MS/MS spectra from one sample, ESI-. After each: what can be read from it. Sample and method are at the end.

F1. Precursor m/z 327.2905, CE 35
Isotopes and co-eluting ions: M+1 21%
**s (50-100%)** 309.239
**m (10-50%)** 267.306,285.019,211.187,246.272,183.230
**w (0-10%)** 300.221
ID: Ion formula probably C20H39O3-. Some main peaks are unassigned, so the spectrum may be mixed. RT 6284 s.

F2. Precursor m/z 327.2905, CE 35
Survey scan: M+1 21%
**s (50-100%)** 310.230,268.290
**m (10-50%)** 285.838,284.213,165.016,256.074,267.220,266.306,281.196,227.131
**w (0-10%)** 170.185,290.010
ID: Ion formula probably C20H39O3-. Some main peaks are unassigned, so the spectrum may be mixed. RT 6285 s.

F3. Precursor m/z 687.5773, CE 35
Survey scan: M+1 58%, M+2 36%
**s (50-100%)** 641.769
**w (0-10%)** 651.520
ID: Likely inorganic or metal-containing ion. RT 6289 s.

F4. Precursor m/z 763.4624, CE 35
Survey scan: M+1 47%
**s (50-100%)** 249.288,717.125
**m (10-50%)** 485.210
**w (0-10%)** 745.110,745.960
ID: Ion formula probably C42H67O12-. A better scan would help confirm this. Some main peaks are unassigned, so the spectrum may be mixed. RT 6291 s.

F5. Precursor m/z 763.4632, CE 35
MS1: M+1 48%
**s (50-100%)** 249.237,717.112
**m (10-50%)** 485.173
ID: Ion formula probably C42H67O12-. A better scan would help confirm this. Some main peaks are unassigned, so the spectrum may be mixed. RT 6294 s.

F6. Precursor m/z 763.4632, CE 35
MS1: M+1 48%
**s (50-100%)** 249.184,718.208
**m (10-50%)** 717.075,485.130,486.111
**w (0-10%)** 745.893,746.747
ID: Ion formula C42H67O12-; adduct and structure open. A better scan would help confirm this. Some main peaks are unassigned, so the spectrum may be mixed. RT 6295 s.

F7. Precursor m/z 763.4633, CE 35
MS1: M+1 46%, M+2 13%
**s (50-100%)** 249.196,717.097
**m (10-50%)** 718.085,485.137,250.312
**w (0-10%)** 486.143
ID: Ion formula probably C42H67O12-. A better scan would help confirm this. Some main peaks are unassigned, so the spectrum may be mixed. RT 6300 s.

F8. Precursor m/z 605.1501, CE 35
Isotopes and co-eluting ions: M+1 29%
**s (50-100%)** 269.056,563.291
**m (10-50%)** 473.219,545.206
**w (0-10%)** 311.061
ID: Ion formula probably C28H29O15-. A better scan would help confirm this. Some main peaks are unassigned, so the spectrum may be mixed. RT 6308 s.

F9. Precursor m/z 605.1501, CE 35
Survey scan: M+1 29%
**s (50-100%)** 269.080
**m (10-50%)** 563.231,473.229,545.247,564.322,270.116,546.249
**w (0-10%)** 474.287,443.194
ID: Ion formula probably C28H29O15-. A better scan would help confirm this. Some main peaks are unassigned, so the spectrum may be mixed. RT 6308 s.

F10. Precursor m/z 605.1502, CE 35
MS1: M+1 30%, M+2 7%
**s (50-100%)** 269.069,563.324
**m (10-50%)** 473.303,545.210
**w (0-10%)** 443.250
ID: Ion formula probably C28H29O15-. A better scan would help confirm this. Some main peaks are unassigned, so the spectrum may be mixed. RT 6312 s.

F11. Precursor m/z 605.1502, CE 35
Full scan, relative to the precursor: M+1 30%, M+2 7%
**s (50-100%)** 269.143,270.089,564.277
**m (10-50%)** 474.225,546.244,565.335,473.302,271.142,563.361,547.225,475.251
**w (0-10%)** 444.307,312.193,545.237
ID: Ion formula probably C28H29O15-. A better scan would help confirm this. Some main peaks are unassigned, so the spectrum may be mixed. RT 6313 s.

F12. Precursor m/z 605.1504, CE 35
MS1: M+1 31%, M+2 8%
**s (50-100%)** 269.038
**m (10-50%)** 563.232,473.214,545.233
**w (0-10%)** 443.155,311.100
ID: Ion formula probably C28H29O15-. A better scan would help confirm this. Some main peaks are unassigned, so the spectrum may be mixed. RT 6317 s.

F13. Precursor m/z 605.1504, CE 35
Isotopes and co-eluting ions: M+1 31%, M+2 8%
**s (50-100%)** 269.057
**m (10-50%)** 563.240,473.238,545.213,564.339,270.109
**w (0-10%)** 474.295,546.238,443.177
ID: Ion formula probably C28H29O15-. A better scan would help confirm this. Some main peaks are unassigned, so the spectrum may be mixed. RT 6317 s.

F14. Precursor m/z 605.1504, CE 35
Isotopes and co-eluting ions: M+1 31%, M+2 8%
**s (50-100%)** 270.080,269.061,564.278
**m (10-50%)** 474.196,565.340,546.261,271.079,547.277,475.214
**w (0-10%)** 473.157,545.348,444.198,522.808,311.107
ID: Ion formula probably C28H29O15-. Some main peaks are unassigned, so the spectrum may be mixed. RT 6318 s.

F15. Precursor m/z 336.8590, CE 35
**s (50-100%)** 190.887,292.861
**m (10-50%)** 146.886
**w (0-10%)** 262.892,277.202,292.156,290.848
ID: Likely inorganic or metal-containing ion. RT 6323 s.

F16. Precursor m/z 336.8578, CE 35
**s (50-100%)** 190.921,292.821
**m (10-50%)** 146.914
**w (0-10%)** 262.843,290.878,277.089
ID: Likely inorganic or metal-containing ion. RT 6333 s.

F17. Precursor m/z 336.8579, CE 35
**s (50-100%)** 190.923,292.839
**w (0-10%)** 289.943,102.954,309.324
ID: Likely inorganic or metal-containing ion. RT 6356 s.

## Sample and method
Listed for the study as a whole: Petroselinum crispum, blank sample
Instrument: LTQ-FT (Thermo Fisher Scientific)
Sample: treatment: cultivation shelf grown; tissue: shoot; cultivar: Paramount; organism: Petroselinum crispum
Dataset: LC-MS analysis of parsley
Repository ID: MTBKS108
